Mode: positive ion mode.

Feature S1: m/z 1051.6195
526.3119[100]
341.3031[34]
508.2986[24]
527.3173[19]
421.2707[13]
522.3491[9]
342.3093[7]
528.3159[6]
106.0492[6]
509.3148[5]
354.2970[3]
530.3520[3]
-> Main product ions: 341.3031 C21H41O3+, 106.0492 C3H8NO3+. Ion formula C48H97N2O18P2+; adduct and structure open. Some main peaks are unassigned, so the spectrum may be mixed. tR 7.0 min.

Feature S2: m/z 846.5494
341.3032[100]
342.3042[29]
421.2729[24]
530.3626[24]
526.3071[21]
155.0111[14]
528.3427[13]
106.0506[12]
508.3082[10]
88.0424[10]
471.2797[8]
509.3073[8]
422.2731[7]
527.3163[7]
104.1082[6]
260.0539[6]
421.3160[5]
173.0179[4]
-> Peaks explained: 530.3626 C28H53NO6P+, 528.3427 C28H51NO6P+, 341.3032 C21H41O3+, 155.0111 C3H8O5P+. C44H81NO12P+; most likely C44H80NO12P as [M+H]+. No structure assigned. Likely class: Glycerophospholipids. Confidence 0.79. tR 7.0 min.

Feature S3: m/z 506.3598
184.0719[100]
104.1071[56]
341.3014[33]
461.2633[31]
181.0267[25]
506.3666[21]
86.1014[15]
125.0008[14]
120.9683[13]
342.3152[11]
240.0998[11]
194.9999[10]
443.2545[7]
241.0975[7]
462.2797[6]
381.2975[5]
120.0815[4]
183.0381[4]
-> Peaks explained: 184.0719 C5H15NO4P+, 181.0267 C5H10O5P+, 125.0008 C2H6O4P+, 104.1071 C5H14NO+. Tentatively the lipid LPC O-18:2 (C26H52NO6P, [M+H]+). Confidence 0.54. tR 7.1 min.

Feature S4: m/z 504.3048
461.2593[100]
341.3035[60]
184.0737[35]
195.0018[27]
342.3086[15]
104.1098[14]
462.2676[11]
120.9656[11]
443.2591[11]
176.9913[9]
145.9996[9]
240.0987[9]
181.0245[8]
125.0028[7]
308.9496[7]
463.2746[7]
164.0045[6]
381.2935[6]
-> Ion formula C23H48NNaO7P+; adduct and structure open. This scan alone may not settle the call. tR 7.2 min.

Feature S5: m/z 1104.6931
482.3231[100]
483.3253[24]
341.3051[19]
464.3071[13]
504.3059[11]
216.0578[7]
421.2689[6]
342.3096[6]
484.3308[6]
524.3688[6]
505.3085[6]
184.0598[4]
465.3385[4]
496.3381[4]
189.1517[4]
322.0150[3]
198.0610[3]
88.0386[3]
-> Tentatively the lipid LPC 20:4 (C28H50NO7P, [2M+NH4]+). This ion alone may not settle the call. Confidence 0.59. tR 7.2 min.

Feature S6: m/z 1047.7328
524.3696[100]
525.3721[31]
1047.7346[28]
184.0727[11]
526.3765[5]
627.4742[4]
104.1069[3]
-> Ion formula C52H109N2O14P2+; adduct and structure open. Some main peaks are unassigned, so the spectrum may be mixed. tR 7.3 min.

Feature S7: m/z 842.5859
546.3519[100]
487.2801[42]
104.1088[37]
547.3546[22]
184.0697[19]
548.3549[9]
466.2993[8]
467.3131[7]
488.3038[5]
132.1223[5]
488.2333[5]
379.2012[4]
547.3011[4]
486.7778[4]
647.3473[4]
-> Best ion formula, uncertain: C46H85NO10P+. This scan alone may not settle the call. Confidence 0.76. tR 7.3 min.

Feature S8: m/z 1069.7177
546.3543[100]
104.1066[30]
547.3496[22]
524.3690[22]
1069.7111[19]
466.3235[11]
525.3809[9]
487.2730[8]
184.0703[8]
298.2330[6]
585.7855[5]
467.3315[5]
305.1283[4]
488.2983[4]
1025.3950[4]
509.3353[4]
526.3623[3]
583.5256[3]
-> Main product ions: 298.2330 C15H33NNaO3+, 104.1066 C5H14NO+. Ion formula C52H108N2NaO14P2+; adduct and structure open. Some main peaks are unassigned, so the spectrum may be mixed. tR 7.3 min.

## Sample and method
Organism or sample type: Mus musculus
MS platform: maXis
Study design: Antibiotic-treated mice were gavaged with individual bile acids (glycocholic, taurocholic, tyrosocholic, or a phenylalanocholic/leucocholic/tyrosocholic mix) or vehicle. Tissues and blood from many body sites were profiled by LC-MS to map bile acid distribution.
Run details: extract: methanol-water (7:3); health: healthy; method: C18 reverse phase, ESI positive, maXis Impact HD; background: antibiotic treated (ampicillin, vancomycin, neomycin, metronidazole); material: caecum; treatment: vehicle gavage
Project: Antibiotic Mice All Tissue
